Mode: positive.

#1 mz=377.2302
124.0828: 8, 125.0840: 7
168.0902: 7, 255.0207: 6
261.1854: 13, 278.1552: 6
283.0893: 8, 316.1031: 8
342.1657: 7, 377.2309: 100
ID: Formula: undetermined. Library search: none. Retention time: 3.0 min.

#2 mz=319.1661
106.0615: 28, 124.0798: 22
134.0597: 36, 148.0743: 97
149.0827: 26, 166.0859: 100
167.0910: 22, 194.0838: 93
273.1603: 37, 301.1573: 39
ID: Tentative composition C17H23N2O4+. This scan alone may not settle the call. Retention time: 2.8 min.

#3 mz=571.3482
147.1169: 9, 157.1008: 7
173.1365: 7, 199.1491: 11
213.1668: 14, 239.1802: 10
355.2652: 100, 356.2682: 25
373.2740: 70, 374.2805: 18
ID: Ion formula C30H51O10+; adduct and structure open. Retention time: 3.1 min.

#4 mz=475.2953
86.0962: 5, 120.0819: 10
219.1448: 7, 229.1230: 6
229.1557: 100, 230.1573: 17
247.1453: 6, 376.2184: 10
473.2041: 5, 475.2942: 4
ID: Ion C25H39N4O5+, likely [M+H]+ of C25H38N4O5; structure open. This scan alone may not settle the call. Retention time: 2.7 min.
Peak assignments: 86.0962 C5H12N+; 219.1448 C8H19N4O3+; 229.1230 C15H17O2+; 229.1557 C11H21N2O3+; 247.1453 C14H19N2O2+; 475.2942 C25H39N4O5+ (precursor)
Ranked candidates for C25H38N4O5 [M+H]+: CCC(C)C(NC(=O)C1CCCN1C(=O)C(Cc1ccccc1)NC(=O)C(N)C(C)C)C(=O)O (in silico) 0.11; CC(C)CC(NC(=O)C1CCCN1C(=O)C(Cc1ccccc1)NC(=O)C(N)C(C)C)C(=O)O (in silico) 0.04; none of these 0.85

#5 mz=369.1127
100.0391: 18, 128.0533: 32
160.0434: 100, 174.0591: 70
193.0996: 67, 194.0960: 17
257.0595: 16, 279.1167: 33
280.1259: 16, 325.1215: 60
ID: Likely Penicilloic V Acid, CC1(C)SC(C(NC(=O)COc2ccccc2)C(=O)O)NC1C(=O)O (C16H20N2O6S, [M+H]+). Retention time: 2.7 min.
Peak assignments: 100.0391 C4H6NO2+; 128.0533 C6H10NS+; 160.0434 C6H10NO2S+ from *C1NC(C(=O)O)C(C)(C)S1; 174.0591 C7H12NO2S+; 194.0960 C14H12N+; 257.0595 C10H13N2O4S+; 279.1167 C14H19N2O2S+ (loss of C2H2O4); 325.1215 C15H21N2O4S+ (loss of CO2)
Ranked candidates for C16H20N2O6S [M+H]+: Penicilloic V Acid, CC1(C)SC(C(NC(=O)COc2ccccc2)C(=O)O)NC1C(=O)O 0.72; none of these 0.28

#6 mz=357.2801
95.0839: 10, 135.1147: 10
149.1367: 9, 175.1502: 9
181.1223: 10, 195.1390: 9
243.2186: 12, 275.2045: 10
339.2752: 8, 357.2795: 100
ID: Tentative composition C24H37O2+. Retention time: 3.6 min.

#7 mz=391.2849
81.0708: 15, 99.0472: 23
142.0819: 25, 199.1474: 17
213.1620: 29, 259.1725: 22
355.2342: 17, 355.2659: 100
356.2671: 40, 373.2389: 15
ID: Ion formula C24H39O4+; adduct and structure open. This scan alone may not settle the call. Some main peaks are unassigned, so the spectrum may be mixed. Retention time: 3.5 min.

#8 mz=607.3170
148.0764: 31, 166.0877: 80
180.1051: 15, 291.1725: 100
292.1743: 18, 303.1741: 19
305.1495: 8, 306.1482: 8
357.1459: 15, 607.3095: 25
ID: Tentative composition C33H43N4O7+. Class: Tetrapyrroles and derivatives. Retention time: 3.1 min.
Peak assignments: 148.0764 C9H10NO+; 303.1741 C22H23O+; 305.1495 C16H21N2O4+; 306.1482 C20H20NO2+; 607.3095 C33H43N4O7+ (precursor)

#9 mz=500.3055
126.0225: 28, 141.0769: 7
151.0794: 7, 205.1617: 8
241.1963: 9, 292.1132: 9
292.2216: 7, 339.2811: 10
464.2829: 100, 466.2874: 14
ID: [M+H]+ of C26H45NO6S; a weak lead is Taurodeoxycholic acid, CC(CCC(=O)NCCS(=O)(=O)O)C1CCC2C3CCC4CC(O)CCC4(C)C3CC(O)C12C or something close to it. Class: Steroids and steroid derivatives. Retention time: 3.3 min.
Peak assignments: 126.0225 C2H8NO3S+; 151.0794 C6H15O2S+; 205.1617 C11H25OS+; 241.1963 C18H25+; 464.2829 C26H42NO4S+ (loss of 2 H2O)
Ranked candidates for C26H45NO6S [M+H]+: Taurodeoxycholic acid, CC(CCC(=O)NCCS(=O)(=O)O)C1CCC2C3CCC4CC(O)CCC4(C)C3CC(O)C12C 0.26; CC(CCC(=O)NCCS(=O)(=O)O)C1CCC2C1C(C)CC1C2C(O)CC2CC(O)CCC21C 0.08; Taurochenodeoxycholic acid, CC(CCC(=O)NCCS(=O)(=O)O)C1CCC2C3C(O)CC4CC(O)CCC4(C)C3CCC12C 0.06; none of these 0.60

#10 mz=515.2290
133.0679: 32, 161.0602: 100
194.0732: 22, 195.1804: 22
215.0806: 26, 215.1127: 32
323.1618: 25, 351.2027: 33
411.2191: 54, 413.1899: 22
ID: Formula: undetermined. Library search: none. Retention time: 3.6 min.

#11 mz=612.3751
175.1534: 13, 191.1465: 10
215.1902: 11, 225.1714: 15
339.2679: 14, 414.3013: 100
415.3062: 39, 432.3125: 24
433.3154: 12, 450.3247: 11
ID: Ion C32H54NO10+, likely [M+H]+ of C32H53NO10; structure open. Retention time: 3.2 min.
Peak assignments: 339.2679 C24H35O+; 414.3013 C26H40NO3+; 432.3125 C26H42NO4+; 433.3154 C23H45O7+
Ranked candidates for C32H53NO10 [M+H]+: CC(CCC(=O)NCC(=O)O)C1CCC2C3C(O)CC4CC(OC5OC(CO)C(O)C(O)C5O)CCC4(C)C3CCC12C (in silico) 0.11; CC(CCC(=O)NCC(=O)O)C1CCC2C3CCC4CC(OC5OC(CO)C(O)C(O)C5O)CCC4(C)C3CC(O)C12C 0.06; none of these 0.83

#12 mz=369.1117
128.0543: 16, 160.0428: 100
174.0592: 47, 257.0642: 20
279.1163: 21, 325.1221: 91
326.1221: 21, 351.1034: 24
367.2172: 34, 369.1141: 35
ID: Tentative composition C16H21N2O6S+. Retention time: 2.7 min.
Peak assignments: 160.0428 C6H10NO2S+; 174.0592 C7H12NO2S+; 257.0642 C15H13O2S+; 279.1163 C14H19N2O2S+ (loss of C2H2O4); 325.1221 C15H21N2O4S+ (loss of CO2); 369.1141 C16H21N2O6S+ (precursor)
Ranked candidates for C16H20N2O6S [M+H]+: Penicilloic V Acid, CC1(C)SC(C(NC(=O)COc2ccccc2)C(=O)O)NC1C(=O)O 0.44; none of these 0.56

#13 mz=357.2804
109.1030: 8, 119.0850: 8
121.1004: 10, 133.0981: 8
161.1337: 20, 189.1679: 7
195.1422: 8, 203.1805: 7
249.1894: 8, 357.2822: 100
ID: By mass alone: 121.1004 C9H13+, 119.0850 C9H11+. Formula: undetermined. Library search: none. Retention time: 3.6 min.

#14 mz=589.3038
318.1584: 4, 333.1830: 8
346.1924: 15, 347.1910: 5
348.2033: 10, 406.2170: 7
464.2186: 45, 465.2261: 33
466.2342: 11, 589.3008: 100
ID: Ion C33H41N4O6+, likely [M+H]+ of C33H40N4O6; structure open. Retention time: 3.1 min.
Peak assignments: 318.1584 C20H20N3O+; 347.1910 C14H27N4O6+; 348.2033 C19H28N2O4+•; 406.2170 C29H28NO+; 465.2261 C28H33O6+; 589.3008 C33H41N4O6+ (precursor)
Ranked candidates for C33H40N4O6 [M+H]+: CC=C1C(=CC2=NC(=Cc3[nH]c(CC4NC(=O)C(CC)=C4C)c(C)c3CCC(=O)O)C(CCC(=O)O)=C2C)NC(=O)C1C (in silico) 0.13; none of these 0.87

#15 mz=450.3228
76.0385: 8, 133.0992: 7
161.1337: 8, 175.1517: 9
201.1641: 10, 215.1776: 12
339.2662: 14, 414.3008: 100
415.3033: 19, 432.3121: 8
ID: Tentatively Glycoursodeoxycholic acid, CC(CCC(=O)NCC(=O)O)C1CCC2C3C(O)CC4CC(O)CCC4(C)C3CCC12C (C26H43NO5, [M+H]+). This scan alone may not settle the call. Retention time: 3.5 min.
Peak assignments: 76.0385 C2H6NO2+; 201.1641 C15H21+; 339.2662 C24H35O+; 414.3008 C26H40NO3+ (loss of 2 H2O); 432.3121 C26H42NO4+ (loss of H2O)
Ranked candidates for C26H43NO5 [M+H]+: Glycoursodeoxycholic acid, CC(CCC(=O)NCC(=O)O)C1CCC2C3C(O)CC4CC(O)CCC4(C)C3CCC12C 0.65; glycodeoxycholic acid, CC(CCC(=O)NCC(=O)O)C1CCC2C3CCC4CC(O)CCC4(C)C3CC(O)C12C 0.04; none of these 0.31

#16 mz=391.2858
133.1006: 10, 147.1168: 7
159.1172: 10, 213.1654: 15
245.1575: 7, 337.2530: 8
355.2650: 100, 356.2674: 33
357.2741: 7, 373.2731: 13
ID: Likely cholic acid, CC(CCC(=O)O)C1CCC2C3C(O)CC4CC(O)CCC4(C)C3CC(O)C12C or a close isomer (C24H40O5, [M+H-H2O]+). Class: Steroids and steroid derivatives. Retention time: 3.5 min.
Peak assignments: 133.1006 C10H13+; 147.1168 C11H15+; 159.1172 C12H15+; 337.2530 C24H33O+ (loss of 3 H2O); 355.2650 C24H35O2+ (loss of 2 H2O); 373.2731 C24H37O3+ (loss of H2O)
Ranked candidates: cholic acid, CC(CCC(=O)O)C1CCC2C3C(O)CC4CC(O)CCC4(C)C3CC(O)C12C as [M+H-H2O]+ 0.36; CC(CCC(=O)O)C1CCC2C3CCC4CC(O)CCC4(C)C34OC4CC12C as [M+H]+ 0.04; 3beta-Hydroxy-11-oxo-5beta-cholan-24-oic Acid, CC(CCC(=O)O)C1CCC2C3CCC4CC(O)CCC4(C)C3C(=O)CC12C as [M+H]+ 0.04; CC(CCC(=O)O)C1CCC2C3C(O)CC4CC(O)CCC4(C)C3C(O)CC12C as [M+H-H2O]+ 0.04; 3alpha,12alpha,15alpha-Trihydroxy-5beta-cholan-24-oic Acid, CC(CCC(=O)O)C1CC(O)C2C3CCC4CC(O)CCC4(C)C3CC(O)C12C as [M+H-H2O]+ 0.04; none of these 0.48

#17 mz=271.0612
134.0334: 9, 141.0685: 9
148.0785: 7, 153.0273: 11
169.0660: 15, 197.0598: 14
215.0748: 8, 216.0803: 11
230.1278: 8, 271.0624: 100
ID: Mass differences fit C2H2O3 to 197.0598. Formula: undetermined. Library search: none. Retention time: 2.7 min.

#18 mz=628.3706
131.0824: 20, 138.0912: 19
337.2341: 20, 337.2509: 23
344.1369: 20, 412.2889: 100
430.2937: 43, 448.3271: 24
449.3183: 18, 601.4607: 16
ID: Tentative composition C32H54NO11+. Retention time: 3.0 min.
Peak assignments: 337.2509 C24H33O+; 412.2889 C19H42NO8+; 430.2937 C26H40NO4+; 448.3271 C23H46NO7+

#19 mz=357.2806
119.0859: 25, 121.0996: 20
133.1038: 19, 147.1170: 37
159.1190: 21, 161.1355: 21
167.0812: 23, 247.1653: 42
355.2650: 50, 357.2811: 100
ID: Tentative composition C24H37O2+. Some main peaks are unassigned, so the spectrum may be mixed. Retention time: 3.4 min.

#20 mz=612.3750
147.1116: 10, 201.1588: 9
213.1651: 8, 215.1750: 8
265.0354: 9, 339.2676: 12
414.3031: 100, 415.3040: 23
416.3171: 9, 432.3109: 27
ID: Ion C32H54NO10+, likely [M+H]+ of C32H53NO10; structure open. Retention time: 3.2 min.

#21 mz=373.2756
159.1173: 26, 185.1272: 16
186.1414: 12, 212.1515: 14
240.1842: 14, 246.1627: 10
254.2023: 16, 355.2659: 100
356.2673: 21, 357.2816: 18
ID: Ion formula C24H37O3+; adduct and structure open. This scan alone may not settle the call. Retention time: 3.5 min.

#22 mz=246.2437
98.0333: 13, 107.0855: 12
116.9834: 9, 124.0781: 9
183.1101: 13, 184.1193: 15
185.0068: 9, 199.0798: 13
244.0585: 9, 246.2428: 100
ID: Ion formula C14H32NO2+; adduct and structure open. This scan alone may not settle the call. Retention time: 3.1 min.

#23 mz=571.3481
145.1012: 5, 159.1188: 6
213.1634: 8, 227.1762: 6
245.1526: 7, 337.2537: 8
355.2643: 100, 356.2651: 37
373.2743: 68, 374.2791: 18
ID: Ion formula C30H51O10+; adduct and structure open. Some main peaks are unassigned, so the spectrum may be mixed. Retention time: 3.2 min.

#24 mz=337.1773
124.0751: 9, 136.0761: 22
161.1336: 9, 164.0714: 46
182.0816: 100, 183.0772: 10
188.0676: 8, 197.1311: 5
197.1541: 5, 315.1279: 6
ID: Ion C17H25N2O5+, likely [M+H]+ of C17H24N2O5; structure open. This scan alone may not settle the call. Retention time: 2.6 min.
Peak assignments: 124.0751 C7H10NO+; 136.0761 C8H10NO+; 164.0714 C9H10NO2+; 182.0816 C9H12NO3+; 183.0772 C8H11N2O3+; 197.1311 C15H17+; 197.1541 C12H21O2+

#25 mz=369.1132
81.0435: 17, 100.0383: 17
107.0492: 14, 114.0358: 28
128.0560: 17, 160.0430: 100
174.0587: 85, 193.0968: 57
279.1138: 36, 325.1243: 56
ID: Tentatively Penicilloic V Acid, CC1(C)SC(C(NC(=O)COc2ccccc2)C(=O)O)NC1C(=O)O (C16H20N2O6S, [M+H]+). Retention time: 2.8 min.
Peak assignments: 81.0435 C4H5N2+; 100.0383 C4H6NO2+; 107.0492 C7H7O+; 160.0430 C6H10NO2S+; 174.0587 C7H12NO2S+; 193.0968 C10H13N2O2+
Ranked candidates for C16H20N2O6S [M+H]+: Penicilloic V Acid, CC1(C)SC(C(NC(=O)COc2ccccc2)C(=O)O)NC1C(=O)O 0.65; none of these 0.35

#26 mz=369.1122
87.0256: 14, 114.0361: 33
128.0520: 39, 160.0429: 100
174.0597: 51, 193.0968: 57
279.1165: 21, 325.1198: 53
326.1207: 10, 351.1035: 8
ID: Tentatively Penicilloic V Acid, CC1(C)SC(C(NC(=O)COc2ccccc2)C(=O)O)NC1C(=O)O (C16H20N2O6S, [M+H]+). Retention time: 2.7 min.
Peak assignments: 87.0256 C4H7S+; 114.0361 C5H8NS+; 128.0520 C6H10NS+; 160.0429 C6H10NO2S+; 193.0968 C10H13N2O2+; 279.1165 C14H19N2O2S+ (loss of C2H2O4); 325.1198 C15H21N2O4S+ (loss of CO2)
Ranked candidates for C16H20N2O6S [M+H]+: Penicilloic V Acid, CC1(C)SC(C(NC(=O)COc2ccccc2)C(=O)O)NC1C(=O)O 0.67; none of these 0.33

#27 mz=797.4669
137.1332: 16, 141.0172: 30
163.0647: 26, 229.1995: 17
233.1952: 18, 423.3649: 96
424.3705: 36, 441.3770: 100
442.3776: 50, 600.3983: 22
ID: Ion formula C42H69O14+; adduct and structure open. Retention time: 3.6 min.

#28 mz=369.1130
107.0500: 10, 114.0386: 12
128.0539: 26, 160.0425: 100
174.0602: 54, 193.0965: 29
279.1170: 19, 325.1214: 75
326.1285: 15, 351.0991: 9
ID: Tentatively Penicilloic V Acid, CC1(C)SC(C(NC(=O)COc2ccccc2)C(=O)O)NC1C(=O)O (C16H20N2O6S, [M+H]+). Retention time: 2.7 min.
Peak assignments: 107.0500 C7H7O+; 160.0425 C6H10NO2S+; 193.0965 C10H13N2O2+; 279.1170 C14H19N2O2S+ (loss of C2H2O4); 325.1214 C15H21N2O4S+ (loss of CO2); 351.0991 C16H19N2O5S+ (loss of H2O)
Ranked candidates for C16H20N2O6S [M+H]+: Penicilloic V Acid, CC1(C)SC(C(NC(=O)COc2ccccc2)C(=O)O)NC1C(=O)O 0.67; none of these 0.33

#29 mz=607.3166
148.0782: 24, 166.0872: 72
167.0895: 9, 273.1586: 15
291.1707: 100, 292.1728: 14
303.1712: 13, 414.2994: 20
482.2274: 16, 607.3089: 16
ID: Ion C33H43N4O7+, likely [M+H]+ of C33H42N4O7; structure open. Class: Tetrapyrroles and derivatives. Retention time: 3.1 min.
Peak assignments: 166.0872 C9H12NO2+; 273.1586 C16H21N2O2+; 291.1707 C16H23N2O3+; 303.1712 C17H23N2O3+; 482.2274 C26H32N3O6+; 607.3089 C33H43N4O7+ (precursor)

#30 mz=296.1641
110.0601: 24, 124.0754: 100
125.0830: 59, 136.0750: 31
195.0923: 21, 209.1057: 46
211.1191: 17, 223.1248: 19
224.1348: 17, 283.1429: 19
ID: Tentative composition C19H22NO2+. Some main peaks are unassigned, so the spectrum may be mixed. Retention time: 2.9 min.
